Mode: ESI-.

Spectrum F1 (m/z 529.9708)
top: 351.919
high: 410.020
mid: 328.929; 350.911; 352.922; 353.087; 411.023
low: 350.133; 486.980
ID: Reads as inorganic or metal-containing ion. Energy setting: 35.

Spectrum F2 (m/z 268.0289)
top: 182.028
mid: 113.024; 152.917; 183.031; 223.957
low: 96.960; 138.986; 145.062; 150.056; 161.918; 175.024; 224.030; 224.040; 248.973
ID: Tentative composition C11H10NO5S-. Energy setting: 35.
Peaks:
- 113.024 = C5H5O3- (C6H5NO2S lost)
- 150.056 = C8H8NO2- (C3H2O3S lost)
- 182.028 = C8H8NO2S- (C3H2O3 lost)
Candidates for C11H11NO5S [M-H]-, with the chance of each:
- C=CS(=O)(=O)c1ccc(C(=O)O)c(NC(C)=O)c1 (in silico) 8%
- 3-(5-acetamido-2-hydroxyphenyl)sulfanyl-2-oxopropanoic acid, CC(=O)Nc1ccc(O)c(SCC(=O)C(=O)O)c1 8%
- not listed 84%

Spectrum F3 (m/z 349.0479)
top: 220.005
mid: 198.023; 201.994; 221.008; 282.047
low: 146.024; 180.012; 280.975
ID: Likely formula C13H16N2O6S ([M+Na-2H]-, ion C13H14N2NaO6S-). Another ion of the same compound would help confirm this. Energy setting: 35.
Peaks:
- 198.023 = C8H8NO3S- (C5H6NNaO3 lost)
- 201.994 = C8H5NNaO2S- (C5H9NO4 lost)
- 220.005 = C8H7NNaO3S- (C5H7NO3 lost)

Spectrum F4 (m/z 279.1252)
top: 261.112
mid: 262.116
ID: Tentative composition C15H19O5-. Energy setting: 35.
Peaks:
- 261.112 = C15H17O4- (H2O lost)

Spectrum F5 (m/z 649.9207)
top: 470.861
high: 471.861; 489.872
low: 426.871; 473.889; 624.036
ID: Reads as inorganic or metal-containing ion. Energy setting: 35.

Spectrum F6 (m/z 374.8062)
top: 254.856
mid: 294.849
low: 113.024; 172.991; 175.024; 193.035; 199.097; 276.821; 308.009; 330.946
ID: Reads as inorganic or metal-containing ion. Energy setting: 35.

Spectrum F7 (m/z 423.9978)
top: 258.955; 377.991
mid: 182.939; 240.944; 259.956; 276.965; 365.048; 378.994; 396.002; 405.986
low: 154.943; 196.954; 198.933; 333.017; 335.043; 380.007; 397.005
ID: Reads as inorganic or metal-containing ion. Energy setting: 35.

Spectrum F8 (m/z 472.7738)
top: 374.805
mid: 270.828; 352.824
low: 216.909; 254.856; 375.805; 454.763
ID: Reads as inorganic or metal-containing ion. Energy setting: 35.
